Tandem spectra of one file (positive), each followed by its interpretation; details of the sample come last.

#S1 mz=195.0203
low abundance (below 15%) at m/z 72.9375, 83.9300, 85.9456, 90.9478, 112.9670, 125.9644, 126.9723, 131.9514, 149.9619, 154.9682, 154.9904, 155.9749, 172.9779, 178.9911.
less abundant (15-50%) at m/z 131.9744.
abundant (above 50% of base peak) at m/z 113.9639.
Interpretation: Likely inorganic or metal-containing ion. (p = 0.80). Observed at 843 s.

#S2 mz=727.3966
low abundance (below 15%) at m/z 72.0815 [C4H10N+], 118.0867 [C5H12NO2+], 127.0872 [C6H11N2O+], 141.1033 [C7H13N2O+], 187.0730 [C8H7N6+], 197.1289 [C10H17N2O2+], 215.1407, 231.1728, 300.1572 [C14H18N7O+].
less abundant (15-50%) at m/z 86.0967 [C5H12N+], 186.1238 [C8H16N3O2+], 256.1294 [C11H18N3O4+], 369.2140 [C17H29N4O5+], 397.2104 [C19H25N8O2+], 514.2896.
abundant (above 50% of base peak) at m/z 70.0655 [C4H8N+], 155.0818 [C7H11N2O2+], 284.1247 [C12H18N3O5+].
Interpretation: Best ion formula, uncertain: C32H55N8O11+. (p = 0.64). Observed at 271 s.

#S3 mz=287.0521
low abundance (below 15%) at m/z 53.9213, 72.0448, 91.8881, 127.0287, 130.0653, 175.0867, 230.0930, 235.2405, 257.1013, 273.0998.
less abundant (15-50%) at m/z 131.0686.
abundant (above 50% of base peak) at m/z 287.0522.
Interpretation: No confident formula. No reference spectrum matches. Observed at 349 s.

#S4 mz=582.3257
low abundance (below 15%) at m/z 72.0815 [C4H10N+], 84.0450 [C4H6NO+], 86.0970 [C5H12N+], 91.8855, 91.8902, 127.0870 [C6H11N2O+], 129.0664 [C5H9N2O2+], 143.1186 [C7H15N2O+], 155.0822 [C7H11N2O2+], 171.0778, 183.1508, 454.2262, 555.5943.
less abundant (15-50%) at m/z 84.0812 [C5H10N+], 86.0605 [C4H8NO+], 215.1392 [C10H19N2O3+].
abundant (above 50% of base peak) at m/z 70.0656 [C4H8N+], 129.1025 [C6H13N2O+].
Interpretation: C26H44N7O8+; most likely C26H43N7O8 as [M+H]+. No structure assigned. (p = 0.88). Observed at 45 s.
Ranked candidates for C26H43N7O8 [M+H]+: 0.21 CC(C)C(NC(=O)C1CCCN1C(=O)C(CCCCN)NC(=O)C(CCC(N)=O)NC(=O)C1CCC(=O)N1)C(=O)O (in silico) | 0.79 other

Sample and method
Mass spectrometer: Q Exactive
Time: 48 h
Extract: methanol-water (1:1)
Setting: anaerobic culture
Method: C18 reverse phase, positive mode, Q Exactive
Run type: medium control
Medium: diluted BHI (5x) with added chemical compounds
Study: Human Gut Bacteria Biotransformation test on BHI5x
